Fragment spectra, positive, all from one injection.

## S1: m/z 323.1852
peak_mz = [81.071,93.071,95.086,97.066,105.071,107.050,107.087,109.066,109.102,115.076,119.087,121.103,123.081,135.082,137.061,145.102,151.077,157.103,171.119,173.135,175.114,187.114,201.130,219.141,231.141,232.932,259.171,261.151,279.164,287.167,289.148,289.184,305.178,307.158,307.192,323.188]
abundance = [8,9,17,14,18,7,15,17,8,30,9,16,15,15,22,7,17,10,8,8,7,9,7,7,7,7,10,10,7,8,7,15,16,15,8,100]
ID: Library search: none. Formula: undetermined. Small ions: 123.081 C8H11O+, 119.087 C9H11+, 115.076 C6H11O2+, 109.102 C8H13+, 107.050 C7H7O+, 97.066 C6H9O+, 95.086 C7H11+, 93.071 C7H9+, 81.071 C6H9+. Observed at 197 s.

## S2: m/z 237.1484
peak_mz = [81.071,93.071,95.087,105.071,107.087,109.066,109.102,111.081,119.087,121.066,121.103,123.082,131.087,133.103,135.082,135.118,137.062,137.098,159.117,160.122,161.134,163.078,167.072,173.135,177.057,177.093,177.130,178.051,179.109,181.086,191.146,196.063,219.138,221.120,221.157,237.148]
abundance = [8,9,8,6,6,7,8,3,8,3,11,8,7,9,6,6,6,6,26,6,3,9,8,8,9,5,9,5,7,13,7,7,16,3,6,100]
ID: Ion formula C14H21O3+; adduct and structure open. This scan alone may not settle the call. Observed at 198 s.

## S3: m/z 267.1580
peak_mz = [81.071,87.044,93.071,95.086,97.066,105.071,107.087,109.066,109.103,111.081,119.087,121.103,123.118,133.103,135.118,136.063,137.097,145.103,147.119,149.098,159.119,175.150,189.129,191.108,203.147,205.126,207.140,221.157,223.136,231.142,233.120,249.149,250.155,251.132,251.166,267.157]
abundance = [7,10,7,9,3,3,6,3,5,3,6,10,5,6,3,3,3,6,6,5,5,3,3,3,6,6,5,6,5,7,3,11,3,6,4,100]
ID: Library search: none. Formula: undetermined. Small ions: 111.081 C7H11O+, 109.066 C7H9O+, 105.071 C8H9+, 97.066 C6H9O+, 95.086 C7H11+, 87.044 C4H7O2+, 81.071 C6H9+. Observed at 198 s.

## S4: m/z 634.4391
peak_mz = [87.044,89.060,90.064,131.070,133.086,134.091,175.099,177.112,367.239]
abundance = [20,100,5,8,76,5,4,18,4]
ann = ["C4H7O2+","C4H9O2+","","C6H11O3+","C6H13O3+","","","C8H17O4+",""]
ID: Ion formula probably C29H64NO13+. (p = 0.66). Observed at 199 s.
Possible structures for C29H60O13 [M+NH4]+ (probability): CC(CO)OCC(C)OCC(C)OCC(C)OCC(C)OCCOCCOCCOCCOCCOCCOCCO (in silico) 0.13; CCC(C)COCCOCCOCCOCCOCCOCCOCCOCCOCCOCCOCCOCCO 0.04; not listed 0.83

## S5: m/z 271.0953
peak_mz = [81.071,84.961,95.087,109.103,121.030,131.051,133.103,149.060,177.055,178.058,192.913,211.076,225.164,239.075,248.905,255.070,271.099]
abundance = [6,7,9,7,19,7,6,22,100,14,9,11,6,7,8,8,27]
ann = ["C6H9+","","","","","","","C9H9O2+","C10H9O3+ (C6H6O lost)","","","C14H11O2+ (C2H4O2 lost)","","","","","precursor"]
ID: Ion formula probably C16H15O4+. This ion alone may not settle the call. (p = 0.54). Observed at 200 s.

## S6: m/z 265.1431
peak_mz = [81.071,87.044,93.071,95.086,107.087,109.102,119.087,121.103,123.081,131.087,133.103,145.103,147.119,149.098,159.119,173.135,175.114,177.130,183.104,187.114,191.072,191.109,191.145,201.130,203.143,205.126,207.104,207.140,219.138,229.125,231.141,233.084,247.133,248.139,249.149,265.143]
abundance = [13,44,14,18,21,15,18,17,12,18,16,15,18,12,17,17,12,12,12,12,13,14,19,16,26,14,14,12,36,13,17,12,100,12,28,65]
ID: Ion formula C15H21O4+; adduct and structure open. Observed at 201 s.

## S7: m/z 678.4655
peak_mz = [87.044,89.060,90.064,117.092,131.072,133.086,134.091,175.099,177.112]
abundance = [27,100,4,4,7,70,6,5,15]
ann = ["C4H7O2+","C4H9O2+","","","","C6H13O3+","","","C8H17O4+"]
ID: Ion C31H68NO14+, likely [M+NH4]+ of C31H64O14; structure open. Likely class: Organooxygen compounds. This scan alone may not settle the call. (p = 0.86). Observed at 201 s.

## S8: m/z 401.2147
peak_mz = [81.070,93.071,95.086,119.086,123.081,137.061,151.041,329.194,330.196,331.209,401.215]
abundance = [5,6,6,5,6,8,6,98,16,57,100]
ann = ["C6H9+","C7H9+","C7H11+","C9H11+","C8H11O+","","","C15H30NaO6+ (C3H4O2 lost)","","C15H32NaO6+ (C3H2O2 lost)","precursor"]
ID: Ion formula probably C18H34NaO8+. (p = 0.57). Observed at 202 s.

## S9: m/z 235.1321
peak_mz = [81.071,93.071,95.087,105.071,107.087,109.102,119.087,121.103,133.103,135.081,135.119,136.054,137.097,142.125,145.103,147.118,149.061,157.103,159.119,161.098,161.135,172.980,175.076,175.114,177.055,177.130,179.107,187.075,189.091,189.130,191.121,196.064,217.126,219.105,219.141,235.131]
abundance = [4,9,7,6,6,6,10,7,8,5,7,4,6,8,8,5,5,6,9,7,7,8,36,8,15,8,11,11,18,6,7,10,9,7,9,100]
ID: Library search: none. Formula: undetermined. Small ions: 135.081 C9H11O+, 109.102 C8H13+, 105.071 C8H9+, 93.071 C7H9+, 81.071 C6H9+. Observed at 202 s.

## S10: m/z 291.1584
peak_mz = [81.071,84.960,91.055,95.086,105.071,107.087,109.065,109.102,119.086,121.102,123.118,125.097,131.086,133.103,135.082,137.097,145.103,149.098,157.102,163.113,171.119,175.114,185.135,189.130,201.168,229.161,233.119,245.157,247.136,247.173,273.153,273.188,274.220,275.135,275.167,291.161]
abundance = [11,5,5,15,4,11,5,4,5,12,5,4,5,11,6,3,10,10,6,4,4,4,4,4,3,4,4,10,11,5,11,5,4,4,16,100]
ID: Ion formula C17H23O4+; adduct and structure open. This scan alone may not settle the call. Observed at 203 s.

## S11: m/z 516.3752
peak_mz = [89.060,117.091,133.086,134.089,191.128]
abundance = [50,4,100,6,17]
ann = ["C4H9O2+","C6H13O2+","C6H13O3+","","C9H19O4+"]
ID: Ion formula probably C24H54NO10+. (p = 0.75). Observed at 203 s.
Possible structures for C24H50O10 [M+NH4]+ (probability): CC(CO)OCC(C)OCC(C)OCC(C)OCC(C)OCC(C)OCCOCCOCCO (in silico) 0.15; not listed 0.85

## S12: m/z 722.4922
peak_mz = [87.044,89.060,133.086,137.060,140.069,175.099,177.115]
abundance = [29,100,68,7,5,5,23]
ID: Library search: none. Formula: undetermined. Small ions: 133.086 C6H13O3+, 89.060 C4H9O2+, 87.044 C4H7O2+. Observed at 204 s.

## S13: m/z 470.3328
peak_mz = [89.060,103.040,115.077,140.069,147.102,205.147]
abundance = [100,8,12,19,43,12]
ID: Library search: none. Formula: undetermined. Small ions: 103.040 C4H7O3+, 89.060 C4H9O2+. Observed at 205 s.

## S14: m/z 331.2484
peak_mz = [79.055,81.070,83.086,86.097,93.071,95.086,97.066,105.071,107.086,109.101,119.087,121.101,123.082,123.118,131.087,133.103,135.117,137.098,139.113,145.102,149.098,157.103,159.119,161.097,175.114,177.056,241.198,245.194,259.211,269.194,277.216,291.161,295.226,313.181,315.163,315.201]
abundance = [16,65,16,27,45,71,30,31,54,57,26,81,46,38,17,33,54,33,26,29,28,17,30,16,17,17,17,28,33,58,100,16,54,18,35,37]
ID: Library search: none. Formula: undetermined. Losses from the precursor: 2 H2O to 295.226, 3 H2O to 277.216. Small ions: 139.113 C9H15O+, 121.101 C9H13+, 109.101 C8H13+, 107.086 C8H11+, 95.086 C7H11+, 93.071 C7H9+, 86.097 C5H12N+, 83.086 C6H11+, 81.070 C6H9+, 79.055 C6H7+. Observed at 205 s.

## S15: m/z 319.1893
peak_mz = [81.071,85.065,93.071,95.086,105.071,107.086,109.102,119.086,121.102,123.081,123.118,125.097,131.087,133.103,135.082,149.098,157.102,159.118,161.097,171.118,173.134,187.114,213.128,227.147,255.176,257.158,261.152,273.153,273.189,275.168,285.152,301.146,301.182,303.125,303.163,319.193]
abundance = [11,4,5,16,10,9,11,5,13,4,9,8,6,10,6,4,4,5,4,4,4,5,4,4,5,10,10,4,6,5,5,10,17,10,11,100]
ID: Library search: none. Formula: undetermined. Small ions: 125.097 C8H13O+, 123.118 C9H15+, 123.081 C8H11O+, 119.086 C9H11+, 107.086 C8H11+, 95.086 C7H11+, 93.071 C7H9+, 85.065 C5H9O+, 81.071 C6H9+. Observed at 205 s.

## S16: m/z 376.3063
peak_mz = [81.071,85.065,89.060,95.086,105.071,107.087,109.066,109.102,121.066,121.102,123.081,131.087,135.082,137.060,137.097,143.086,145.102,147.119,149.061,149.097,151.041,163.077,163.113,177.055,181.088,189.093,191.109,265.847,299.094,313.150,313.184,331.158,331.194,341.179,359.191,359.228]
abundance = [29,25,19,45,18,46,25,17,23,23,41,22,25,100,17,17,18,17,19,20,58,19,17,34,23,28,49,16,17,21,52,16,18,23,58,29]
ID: Ion formula probably C20H42NO5+. Observed at 205 s.

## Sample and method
Organism or sample type: Zea mays with Bacillus subtilis
Mass spectrometer: Q-Exactive
Preparation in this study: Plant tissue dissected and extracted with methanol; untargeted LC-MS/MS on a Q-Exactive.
Sample metadata: extract: methanol; treatment: Bacillus subtilis inoculation; material: corn plant tissue
Title: Corn-Bacillus Interaction V
Keywords: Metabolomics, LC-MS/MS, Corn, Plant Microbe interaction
